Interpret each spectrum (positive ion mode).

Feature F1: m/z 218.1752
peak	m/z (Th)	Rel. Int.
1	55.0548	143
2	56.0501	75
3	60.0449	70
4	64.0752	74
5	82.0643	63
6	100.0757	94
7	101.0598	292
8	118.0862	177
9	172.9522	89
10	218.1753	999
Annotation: Likely formula C11H23NO3 ([M+H]+, ion C11H24NO3+). Elutes at 0.7 min.
Annotated peaks: 218.1753 precursor | 118.0862 C5H12NO2+ | 101.0598 C5H9O2+ | 100.0757 C5H10NO+ | 82.0643 C5H8N+ | 60.0449 C2H6NO+ | 56.0501 C3H6N+ | 55.0548 C4H7+

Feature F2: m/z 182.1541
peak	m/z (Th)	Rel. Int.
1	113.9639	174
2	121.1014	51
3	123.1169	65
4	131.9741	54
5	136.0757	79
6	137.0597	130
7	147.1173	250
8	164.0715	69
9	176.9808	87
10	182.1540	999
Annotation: The ion is C11H20NO+. Elutes at 0.8 min.

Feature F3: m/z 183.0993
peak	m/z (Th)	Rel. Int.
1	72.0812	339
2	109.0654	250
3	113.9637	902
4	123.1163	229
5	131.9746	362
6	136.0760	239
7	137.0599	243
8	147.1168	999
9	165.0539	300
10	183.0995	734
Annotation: Low-mass fragments fit 137.0599 C8H9O2+, 136.0760 C8H10NO+, 109.0654 C7H9O+, 72.0812 C4H10N+. Often a marker: 136.0760 (tyrosine immonium); isomers are possible. Formula: undetermined. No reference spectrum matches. Elutes at 0.8 min.

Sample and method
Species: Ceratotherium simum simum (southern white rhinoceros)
MS platform: Q Exactive
Sample metadata: material: feces; sex: female; health: healthy; method: C18 reverse phase, positive ESI, Q Exactive; extract: methanol-water (1:1)
Title: SD Zoo - Rhino fecal samples 2019
Accession: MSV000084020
